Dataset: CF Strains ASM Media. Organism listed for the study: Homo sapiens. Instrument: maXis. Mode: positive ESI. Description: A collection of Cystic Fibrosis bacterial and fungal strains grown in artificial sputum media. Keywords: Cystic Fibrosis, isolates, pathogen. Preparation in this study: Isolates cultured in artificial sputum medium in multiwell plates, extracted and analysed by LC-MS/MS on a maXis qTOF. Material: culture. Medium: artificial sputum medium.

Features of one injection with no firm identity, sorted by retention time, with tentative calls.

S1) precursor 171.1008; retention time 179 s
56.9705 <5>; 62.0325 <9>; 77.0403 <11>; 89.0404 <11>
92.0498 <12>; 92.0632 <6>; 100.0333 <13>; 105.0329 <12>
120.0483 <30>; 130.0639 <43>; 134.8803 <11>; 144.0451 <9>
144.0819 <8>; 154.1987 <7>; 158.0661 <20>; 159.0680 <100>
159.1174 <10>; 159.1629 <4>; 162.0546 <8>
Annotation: Small ions: 92.0498 C6H6N+. No confident formula. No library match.

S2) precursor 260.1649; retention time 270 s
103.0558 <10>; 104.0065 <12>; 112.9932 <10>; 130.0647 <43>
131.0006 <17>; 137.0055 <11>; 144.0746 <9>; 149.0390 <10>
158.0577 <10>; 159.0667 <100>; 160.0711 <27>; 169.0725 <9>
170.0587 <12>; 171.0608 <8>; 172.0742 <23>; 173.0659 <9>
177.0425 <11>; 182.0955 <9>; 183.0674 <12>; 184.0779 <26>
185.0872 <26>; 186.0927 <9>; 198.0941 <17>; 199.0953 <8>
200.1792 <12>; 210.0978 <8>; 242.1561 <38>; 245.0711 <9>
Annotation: Main product ions: 242.1561 C16H20NO+, 182.0955 C13H12N+, 130.0647 C9H8N+. Likely formula C16H21NO2 ([M+H]+, ion C16H22NO2+).

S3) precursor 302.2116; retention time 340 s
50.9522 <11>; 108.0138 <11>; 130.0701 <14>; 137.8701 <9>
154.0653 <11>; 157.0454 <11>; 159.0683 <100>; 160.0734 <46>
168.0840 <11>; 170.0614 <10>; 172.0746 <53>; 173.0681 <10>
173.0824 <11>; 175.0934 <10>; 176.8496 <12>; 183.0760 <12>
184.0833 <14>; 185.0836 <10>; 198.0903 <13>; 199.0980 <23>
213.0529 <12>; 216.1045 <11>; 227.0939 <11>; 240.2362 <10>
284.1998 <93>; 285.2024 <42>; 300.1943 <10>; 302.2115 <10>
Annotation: Losses from the precursor: H2O to 284.1998. Peaks explained: 284.1998 C19H26NO+, 172.0746 C11H10NO+, 154.0653 C11H8N+. Likely formula C19H27NO2 ([M+H]+, ion C19H28NO2+). Estimated probability 0.79.

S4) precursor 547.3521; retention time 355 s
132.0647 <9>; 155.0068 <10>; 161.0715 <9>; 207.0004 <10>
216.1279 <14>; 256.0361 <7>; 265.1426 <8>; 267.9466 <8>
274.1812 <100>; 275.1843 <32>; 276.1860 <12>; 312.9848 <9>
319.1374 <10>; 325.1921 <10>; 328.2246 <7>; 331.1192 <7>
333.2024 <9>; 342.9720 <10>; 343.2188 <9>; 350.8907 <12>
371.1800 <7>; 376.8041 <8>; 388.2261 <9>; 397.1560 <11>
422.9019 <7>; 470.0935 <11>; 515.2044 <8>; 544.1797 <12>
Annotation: Ion formula probably C34H47N2O4+. This ion alone may not settle the call.

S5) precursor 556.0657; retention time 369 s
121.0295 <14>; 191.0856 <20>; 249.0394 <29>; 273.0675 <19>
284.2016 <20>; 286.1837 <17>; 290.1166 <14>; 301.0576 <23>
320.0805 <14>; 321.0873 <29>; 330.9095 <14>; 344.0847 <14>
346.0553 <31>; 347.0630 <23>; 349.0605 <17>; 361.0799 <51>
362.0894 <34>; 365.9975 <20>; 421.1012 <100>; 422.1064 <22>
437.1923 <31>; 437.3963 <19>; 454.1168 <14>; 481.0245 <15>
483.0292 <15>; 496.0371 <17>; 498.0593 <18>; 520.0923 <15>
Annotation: Losses from the precursor: HCl to 520.0923. Fragments: 498.0593 C20H16Cl2F6N3O+, 483.0292 C19H14Cl2F5N2O3+, 454.1168 C21H17F5N3O3+, 249.0394 C10H9ClF3N2+. Ion formula probably C22H18Cl2F6N3O3+. Estimated probability 0.69.
Structure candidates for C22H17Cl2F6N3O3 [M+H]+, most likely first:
Fluralaner, Cc1cc(C2=NOC(c3cc(Cl)cc(Cl)c3)(C(F)(F)F)C2)ccc1C(=O)NCC(O)=NCC(F)(F)F (25%)
not listed (75%)

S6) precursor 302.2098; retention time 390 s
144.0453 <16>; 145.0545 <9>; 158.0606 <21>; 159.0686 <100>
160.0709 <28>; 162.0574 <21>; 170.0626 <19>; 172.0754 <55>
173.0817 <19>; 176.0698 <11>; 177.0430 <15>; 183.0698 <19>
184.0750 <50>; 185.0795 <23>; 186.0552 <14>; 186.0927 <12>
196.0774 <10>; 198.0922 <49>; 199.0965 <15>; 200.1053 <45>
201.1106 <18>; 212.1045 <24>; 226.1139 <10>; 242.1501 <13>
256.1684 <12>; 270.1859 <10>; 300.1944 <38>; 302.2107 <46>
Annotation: Losses from the precursor: C2H6O to 256.1684. Formula candidates: C19H28NO2+ (score 0.19, explains 31%). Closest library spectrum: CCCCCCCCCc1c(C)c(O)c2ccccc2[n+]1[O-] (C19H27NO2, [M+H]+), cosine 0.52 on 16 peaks; too weak to name it.

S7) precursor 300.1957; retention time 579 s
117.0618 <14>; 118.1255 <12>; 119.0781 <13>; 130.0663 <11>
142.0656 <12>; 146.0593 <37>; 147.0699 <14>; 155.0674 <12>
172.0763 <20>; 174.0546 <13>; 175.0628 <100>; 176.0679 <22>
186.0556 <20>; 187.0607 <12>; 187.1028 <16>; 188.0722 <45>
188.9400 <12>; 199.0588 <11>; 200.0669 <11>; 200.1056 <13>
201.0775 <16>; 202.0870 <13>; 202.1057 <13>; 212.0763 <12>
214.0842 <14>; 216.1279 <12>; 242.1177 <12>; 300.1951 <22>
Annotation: Likely formula C19H25NO2 ([M+H]+, ion C19H26NO2+). Estimated probability 0.81.
Structure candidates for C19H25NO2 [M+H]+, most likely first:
1-hydroxy-3-methyl-2-[(E)-non-2-enyl]quinolin-4-one, CCCCCCC=CCc1c(C)c(=O)c2ccccc2n1O (10%)
not listed (90%)

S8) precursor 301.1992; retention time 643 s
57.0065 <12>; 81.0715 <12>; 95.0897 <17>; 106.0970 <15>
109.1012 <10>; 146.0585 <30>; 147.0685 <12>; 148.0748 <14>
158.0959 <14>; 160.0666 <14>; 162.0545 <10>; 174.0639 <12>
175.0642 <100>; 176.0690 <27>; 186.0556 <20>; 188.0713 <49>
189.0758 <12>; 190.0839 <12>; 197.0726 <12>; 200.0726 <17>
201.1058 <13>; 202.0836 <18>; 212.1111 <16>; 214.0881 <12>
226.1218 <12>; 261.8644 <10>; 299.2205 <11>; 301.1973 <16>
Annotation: Small ions: 109.1012 C8H13+, 106.0970 C3H12N3O+. No confident formula. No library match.

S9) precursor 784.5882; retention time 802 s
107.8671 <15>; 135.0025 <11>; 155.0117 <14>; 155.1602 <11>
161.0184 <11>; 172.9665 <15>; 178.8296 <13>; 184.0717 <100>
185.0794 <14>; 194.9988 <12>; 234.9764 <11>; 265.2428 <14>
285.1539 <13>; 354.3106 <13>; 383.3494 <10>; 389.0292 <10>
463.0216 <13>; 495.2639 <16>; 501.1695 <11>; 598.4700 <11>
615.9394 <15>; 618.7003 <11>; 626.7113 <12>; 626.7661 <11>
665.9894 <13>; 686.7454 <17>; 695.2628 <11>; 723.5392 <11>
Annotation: Assigned ions: 383.3494 C24H47O3+, 185.0794 C9H13O4+. Ion formula probably C44H83NO8P+. Some main peaks are unassigned, so the spectrum may be mixed.
